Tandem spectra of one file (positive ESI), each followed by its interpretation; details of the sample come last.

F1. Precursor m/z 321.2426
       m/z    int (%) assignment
  303.2321        100 C20H31O2+
  275.2372         21 C19H31O+
  163.1118         17 C11H15O+
  135.1169         11  C10H15+
  147.1169         11  C11H15+
  149.0962          8 C10H13O+
  161.1326          6  C12H17+
  175.1482          6  C13H19+
  133.1012          6
  151.1119          6 C10H15O+
Best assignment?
[M+H]+ of C20H32O3; a weak lead is 12,15-Epoxy-13,14-dimethyloctadeca-12,14,16-trienoic acid, CC=Cc1oc(CCCCCCCCCCC(=O)O)c(C)c1C or something close to it. Estimated probability 0.58. RT = 9.5 min.
Candidates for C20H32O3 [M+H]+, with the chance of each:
0.58 12,15-Epoxy-13,14-dimethyloctadeca-12,14,16-trienoic acid, CC=Cc1oc(CCCCCCCCCCC(=O)O)c(C)c1C
0.06 6-Oxocativic acid, CC1=CC(=O)C2C(C)(C)CCCC2(C)C1CCC(C)CC(=O)O
0.36 not listed

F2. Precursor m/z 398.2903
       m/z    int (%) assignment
  123.0806        100
   81.0701         51    C6H9+
  124.0840         45
  121.1014         38
  127.0756         31 C7H11O2+
  131.0858         28  C10H11+
  183.1019         28 C10H15O3+
   95.0857         25   C7H11+
  184.1056         24
  119.0858         24   C9H11+
Annotation?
C22H40NO5+; most likely C22H36O5 as [M+NH4]+. No structure assigned. Estimated probability 0.85. RT = 8.7 min

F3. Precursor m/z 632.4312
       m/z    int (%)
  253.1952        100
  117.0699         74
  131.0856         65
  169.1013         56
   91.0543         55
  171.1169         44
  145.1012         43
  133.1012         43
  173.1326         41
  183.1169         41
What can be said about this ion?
Candidate ion formulas, none certain: C40H58NO5+, score 0.77. Assuming C40H58NO5+: main product ions: 253.1952 C19H25+, 183.1169 C14H15+, 173.1326 C13H17+, 171.1169 C13H15+, 169.1013 C13H13+, 145.1012 C11H13+, 131.0856 C10H11+, 117.0699 C9H9+, 91.0543 C7H7+. RT = 9.8 min

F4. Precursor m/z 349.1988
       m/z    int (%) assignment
  123.0805        100
  349.1984         93 C18H30NaO5+ precursor
  121.1013         65
  109.1013         51   C8H13+
   95.0855         42   C7H11+
  149.0962         38 C10H13O+
  113.0597         36  C6H9O2+
  137.0963         35
  107.0856         35   C8H11+
   81.0701         33    C6H9+
What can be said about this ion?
Tentative composition C18H30NaO5+. This spectrum alone may not be enough to confirm it. Estimated probability 0.70. RT = 9.8 min

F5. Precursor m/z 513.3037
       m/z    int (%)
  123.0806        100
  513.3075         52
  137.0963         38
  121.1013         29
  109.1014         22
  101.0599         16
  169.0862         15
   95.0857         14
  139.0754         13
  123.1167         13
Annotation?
Candidate ion formulas, none certain: C31H45O4S+, score 0.32; C25H46NaO9+, score 0.12. Small ions: 169.0862 C9H13O3+, 139.0754 C8H11O2+, 123.1167 C9H15+, 109.1014 C8H13+, 101.0599 C5H9O2+, 95.0857 C7H11+. RT = 10.1 min

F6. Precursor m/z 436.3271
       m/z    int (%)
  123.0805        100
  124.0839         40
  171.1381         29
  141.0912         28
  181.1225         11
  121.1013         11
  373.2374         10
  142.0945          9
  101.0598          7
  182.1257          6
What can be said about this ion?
Small ions: 171.1381 C10H19O2+, 141.0912 C8H13O2+, 101.0598 C5H9O2+. RT = 10.7 min

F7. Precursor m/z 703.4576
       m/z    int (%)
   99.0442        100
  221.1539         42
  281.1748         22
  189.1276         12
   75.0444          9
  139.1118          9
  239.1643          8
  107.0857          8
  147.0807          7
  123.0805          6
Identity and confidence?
Candidate ion formulas, none certain: C44H63O7+, score 0.79. The first would be C44H62O7 as [M+H]+. Assuming C44H63O7+: peaks explained: 281.1748 C16H25O4+, 239.1643 C14H23O3+, 221.1539 C14H21O2+, 189.1276 C13H17O+, 147.0807 C10H11O+, 139.1118 C9H15O+, 107.0857 C8H11+, 99.0442 C5H7O2+, 75.0444 C3H7O2+. RT = 9.6 min

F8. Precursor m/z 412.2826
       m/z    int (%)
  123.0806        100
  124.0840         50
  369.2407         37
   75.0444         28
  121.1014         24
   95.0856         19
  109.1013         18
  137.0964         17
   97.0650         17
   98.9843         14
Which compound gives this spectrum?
Small ions: 109.1013 C8H13+, 97.0650 C6H9O+, 95.0856 C7H11+, 75.0444 C3H7O2+. RT = 9.5 min

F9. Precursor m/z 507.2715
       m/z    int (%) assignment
  123.0806        100
  507.2711         45 C29H40NaO6+ precursor
  121.1012         12
  137.0963         12
  109.1013         11   C8H13+
  139.0751         10 C8H11O2+
   95.0857          9   C7H11+
   97.0648          9   C6H9O+
  161.1331          7  C12H17+
  149.0962          6 C10H13O+
What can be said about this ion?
[M+Na]+ of C29H40O6, probably CCCc1ccc(C2OC(C(O)CO)C3OC(c4ccc(CCC)cc4)OC(CCC)C3O2)cc1. This ion alone may not settle the call. Estimated probability 0.75. RT = 10.8 min

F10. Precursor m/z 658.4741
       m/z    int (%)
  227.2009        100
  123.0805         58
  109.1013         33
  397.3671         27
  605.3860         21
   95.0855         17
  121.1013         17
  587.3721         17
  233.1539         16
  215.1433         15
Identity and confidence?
Candidate ion formulas, none certain: C32H68NO12+, score 0.33. Small ions: 109.1013 C8H13+, 95.0855 C7H11+. RT = 10.4 min

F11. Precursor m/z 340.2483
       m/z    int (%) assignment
  277.1804        100 C17H25O3+
  295.1905         46 C17H27O4+
  137.0598         40  C8H9O2+
  123.0804         36
  109.1013         35   C8H13+
   95.0857         25   C7H11+
  107.0855         25   C8H11+
  123.1168         23   C9H15+
  121.1014         20
  322.2458         19
Annotation?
C19H34NO4+; most likely C19H30O4 as [M+NH4]+. No structure assigned. Estimated probability 0.84. RT = 9.9 min

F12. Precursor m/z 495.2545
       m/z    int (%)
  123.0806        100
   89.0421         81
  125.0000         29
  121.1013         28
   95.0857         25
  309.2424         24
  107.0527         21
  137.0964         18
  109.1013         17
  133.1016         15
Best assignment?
Small ions: 109.1013 C8H13+, 95.0857 C7H11+. RT = 9.4 min

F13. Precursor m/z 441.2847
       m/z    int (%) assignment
  123.0805        100
  169.0861         27 C9H13O3+
  121.1013         22
  101.0598         17  C5H9O2+
  267.1593         12 C15H23O4+
  109.0649         11   C7H9O+
  141.0911         10 C8H13O2+
  181.1222          6 C11H17O2+
  227.1278          6 C12H19O4+
  139.1117          5  C9H15O+
Best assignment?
C24H41O7+; most likely C24H40O7 as [M+H]+. No structure assigned. Estimated probability 0.85. RT = 9.2 min

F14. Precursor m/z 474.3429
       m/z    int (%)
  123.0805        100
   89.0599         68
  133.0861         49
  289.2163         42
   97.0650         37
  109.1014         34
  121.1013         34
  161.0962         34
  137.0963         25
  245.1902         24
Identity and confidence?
Candidate ion formulas, none certain: C25H48NO7+, score 0.65. Assuming C25H48NO7+: assigned ions: 245.1902 C17H25O+, 161.0962 C11H13O+, 109.1014 C8H13+, 97.0650 C6H9O+. RT = 8.7 min

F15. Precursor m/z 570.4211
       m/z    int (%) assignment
  227.2007        100 C14H27O2+
  123.0805         60
  121.1013         16
  109.1013         14   C8H13+
  124.0841         12
   95.0857         12   C7H11+
  107.0858         10   C8H11+
  181.1229         10 C11H17O2+
  137.0968          9
   89.0600          8  C4H9O2+
Best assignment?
C28H60NO10+; most likely C28H56O10 as [M+NH4]+. No structure assigned. Estimated probability 0.75. RT = 10.5 min.
Candidates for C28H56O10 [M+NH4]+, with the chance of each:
0.38 CCCCCCCCCCCC(=O)OCCOCCOCCOCCOCCOCCOCCOCCO
0.62 not listed

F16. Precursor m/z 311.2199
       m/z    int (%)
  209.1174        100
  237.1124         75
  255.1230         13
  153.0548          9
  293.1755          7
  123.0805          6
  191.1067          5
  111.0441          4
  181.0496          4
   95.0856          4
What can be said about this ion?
Small ions: 153.0548 C8H9O3+. RT = 9.1 min

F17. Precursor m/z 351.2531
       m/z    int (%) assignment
  319.2271        100 C20H31O3+
  333.2429         95 C21H33O3+
  123.0789         73
  351.2532         72 C21H35O4+ precursor
  149.0963         55 C10H13O+
  121.0997         39
  109.0998         35
  137.0962         34
   95.0841         34
  107.0840         33
Best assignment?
C21H35O4+; most likely C21H34O4 as [M+H]+. No structure assigned. Estimated probability 0.71. RT = 10.6 min

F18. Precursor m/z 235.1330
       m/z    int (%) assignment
  235.1330        100 C14H19O3+ precursor
  175.1118         52 C12H15O+
   85.0285         33  C4H5O2+
  133.1012          8
  149.0962          7 C10H13O+
  147.1169          5  C11H15+
  189.1273          5 C13H17O+
  151.1118          5 C10H15O+
  119.0854          4   C9H11+
  105.0700          3    C8H9+
Identity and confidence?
Tentative composition C14H19O3+. This spectrum alone may not be enough to confirm it. Estimated probability 0.71. RT = 9.0 min

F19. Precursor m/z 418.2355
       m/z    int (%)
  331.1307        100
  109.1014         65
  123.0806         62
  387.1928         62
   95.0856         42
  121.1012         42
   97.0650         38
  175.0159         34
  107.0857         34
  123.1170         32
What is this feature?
Candidate ion formulas, none certain: C20H37NO6P+, score 0.69. The first would be C20H36NO6P as [M+H]+. Assuming C20H37NO6P+: main product ions: 387.1928 C19H32O6P+, 331.1307 C15H24O6P+, 175.0159 C6H8O4P+, 123.1170 C9H15+, 109.1014 C8H13+, 107.0857 C8H11+, 97.0650 C6H9O+, 95.0856 C7H11+. Losses from the precursor: CH5N to 387.1928. RT = 9.5 min

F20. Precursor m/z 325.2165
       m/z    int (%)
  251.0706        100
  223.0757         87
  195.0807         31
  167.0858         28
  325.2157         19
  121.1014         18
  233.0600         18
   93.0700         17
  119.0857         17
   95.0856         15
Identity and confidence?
Small ions: 119.0857 C9H11+, 95.0856 C7H11+, 93.0700 C7H9+. RT = 10.1 min

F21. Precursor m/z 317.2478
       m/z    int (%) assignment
  317.2479        100 C21H33O2+ precursor
   91.0543         67    C7H7+
  267.2110         50  C20H27+
  285.2216         49 C20H29O+
  183.1170         44
  105.0700         44    C8H9+
  131.0856         38  C10H11+
  119.0857         27   C9H11+
  145.1013         27  C11H13+
  117.0700         27    C9H9+
Annotation?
C21H33O2+; most likely C21H32O2 as [M+H]+. No structure assigned. Class: Fatty Acyls. Estimated probability 0.75. RT = 10.8 min

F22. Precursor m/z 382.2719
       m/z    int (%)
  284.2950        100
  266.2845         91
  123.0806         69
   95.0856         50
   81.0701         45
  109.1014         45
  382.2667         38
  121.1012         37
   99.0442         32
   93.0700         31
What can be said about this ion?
Candidate ion formulas, none certain: C18H41NO5P+, score 0.42. Losses from the precursor: H3PO4 to 284.2950. Small ions: 109.1014 C8H13+, 99.0442 C5H7O2+, 95.0856 C7H11+, 93.0700 C7H9+, 81.0701 C6H9+. RT = 9.6 min

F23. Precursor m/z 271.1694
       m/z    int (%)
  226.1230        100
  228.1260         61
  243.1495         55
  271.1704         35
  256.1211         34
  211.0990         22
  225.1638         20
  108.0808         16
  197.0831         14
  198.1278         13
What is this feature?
Tentative composition C18H23O2+. Much of the strong signal is not assigned to this ion. RT = 9.1 min

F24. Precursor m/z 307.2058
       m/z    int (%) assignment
  133.1014        100
  119.0857         78   C9H11+
  123.0805         74
  307.2048         74 C22H27O+ precursor
  121.1013         65
  145.1014         63  C11H13+
  157.1013         63  C12H13+
  109.1014         60   C8H13+
   95.0492         57   C6H7O+
   95.0856         54   C7H11+
What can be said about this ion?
Tentative composition C22H27O+. This spectrum alone may not be enough to confirm it. Estimated probability 0.69. RT = 10.3 min

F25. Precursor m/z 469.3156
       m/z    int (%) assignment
  123.0805        100
  469.3138         93 C26H45O7+ precursor
  121.1012         18
  137.0962         15
  139.0755         11 C8H11O2+
   97.0650         11   C6H9O+
  109.1012         11   C8H13+
  411.2727         11
  181.1223         10 C11H17O2+
  101.0599         10  C5H9O2+
Which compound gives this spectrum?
Tentative composition C26H45O7+. Estimated probability 0.65. RT = 8.6 min

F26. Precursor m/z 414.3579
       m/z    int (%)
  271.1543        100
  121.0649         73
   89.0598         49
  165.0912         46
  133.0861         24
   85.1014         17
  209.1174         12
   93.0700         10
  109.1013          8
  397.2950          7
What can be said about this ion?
Small ions: 165.0912 C10H13O2+, 121.0649 C8H9O+, 109.1013 C8H13+, 93.0700 C7H9+, 89.0598 C4H9O2+, 85.1014 C6H13+. RT = 10.6 min

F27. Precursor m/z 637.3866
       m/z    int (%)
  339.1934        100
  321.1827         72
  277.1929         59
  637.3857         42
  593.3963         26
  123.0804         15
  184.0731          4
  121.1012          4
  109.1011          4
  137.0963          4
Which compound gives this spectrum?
Losses from the precursor: CO2 to 593.3963. RT = 9.8 min

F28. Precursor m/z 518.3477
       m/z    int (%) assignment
  465.3006        100 C30H41O4+
  483.3110         60 C30H43O5+
  233.1538         33 C15H21O2+
  447.2902         25 C30H39O3+
  435.2905         21 C29H39O3+
  355.2268         15 C23H31O3+
  123.0805         15
  245.1543         15 C16H21O2+
  215.1429         13 C15H19O+
  227.1430         11 C16H19O+
Identity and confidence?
Tentative composition C30H48NO6+. Estimated probability 0.87. RT = 10.7 min

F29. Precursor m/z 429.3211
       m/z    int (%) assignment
  123.0805        100
  121.1013         46
  101.0598         28  C5H9O2+
  139.1119         26  C9H15O+
  141.0911         17 C8H13O2+
  181.1224         15 C11H17O2+
  157.1226         14 C9H17O2+
   99.0806         13  C6H11O+
  109.1013         12   C8H13+
  197.1537         11 C12H21O2+
Which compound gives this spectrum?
Tentative composition C24H45O6+. Estimated probability 0.60. RT = 9.9 min

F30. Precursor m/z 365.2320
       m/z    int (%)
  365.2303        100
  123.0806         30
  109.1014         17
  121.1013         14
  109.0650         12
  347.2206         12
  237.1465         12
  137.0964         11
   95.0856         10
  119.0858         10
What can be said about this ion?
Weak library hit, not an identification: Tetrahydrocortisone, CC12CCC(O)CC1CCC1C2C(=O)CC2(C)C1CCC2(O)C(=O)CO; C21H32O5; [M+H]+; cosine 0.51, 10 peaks. Candidate ion formulas, none certain: C21H33O5+, score 0.90. Assuming C21H33O5+: peaks explained: 119.0858 C9H11+, 109.1014 C8H13+, 109.0650 C7H9O+, 95.0856 C7H11+. Losses from the precursor: H2O to 347.2206. RT = 8.7 min

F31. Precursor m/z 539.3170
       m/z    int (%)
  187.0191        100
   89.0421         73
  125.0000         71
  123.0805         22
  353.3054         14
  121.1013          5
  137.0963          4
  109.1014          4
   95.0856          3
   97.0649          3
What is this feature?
Candidate ion formulas, none certain: C26H52O7PS+, score 0.12. RT = 10.3 min

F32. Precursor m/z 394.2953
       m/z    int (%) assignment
  203.1433        100 C14H19O+
  331.2270         64 C21H31O3+
  313.2162         45 C21H29O2+
  301.2165         36 C20H29O2+
  233.1536         28 C15H21O2+
  215.1433         27 C15H19O+
  185.1327         27  C14H17+
  191.1432         27 C13H19O+
  223.1483         22
  159.1169         17  C12H15+
What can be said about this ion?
C23H40NO4+; most likely C23H36O4 as [M+NH4]+. No structure assigned. Estimated probability 0.83. RT = 8.9 min

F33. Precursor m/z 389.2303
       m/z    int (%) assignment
  389.2320        100 C21H34NaO5+ precursor
  123.0805         14
  121.1014          8
  109.1013          6   C8H13+
   95.0859          5   C7H11+
  107.0858          4   C8H11+
   99.0806          4  C6H11O+
  197.0813          4 C10H13O4+
   97.0648          4   C6H9O+
  141.0912          4 C8H13O2+
Identity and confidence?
Tentative composition C21H34NaO5+. Class: Prenol lipids. Estimated probability 0.63. RT = 8.7 min

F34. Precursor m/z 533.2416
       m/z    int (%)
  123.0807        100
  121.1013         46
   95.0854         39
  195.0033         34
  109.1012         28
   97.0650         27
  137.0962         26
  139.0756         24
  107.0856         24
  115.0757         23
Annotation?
Candidate ion formulas, none certain: C23H35F2N4O8+, score 0.79; C25H41O10S+, score 0.15. The first would be C23H34F2N4O8 as [M+H]+. Assuming C23H35F2N4O8+: fragment formulas: 139.0756 C8H11O2+, 115.0757 C6H11O2+, 109.1012 C8H13+, 107.0856 C8H11+, 97.0650 C6H9O+, 95.0854 C7H11+. RT = 9.4 min

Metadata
Sample origin: Pseudo-nitzschia cuspidata
MS platform: Q Exactive
Treatment: jasmonic acid
Method: Q Exactive
Project: 220420 PcuspJA EnvMetabOrbi
Tags: Ocean
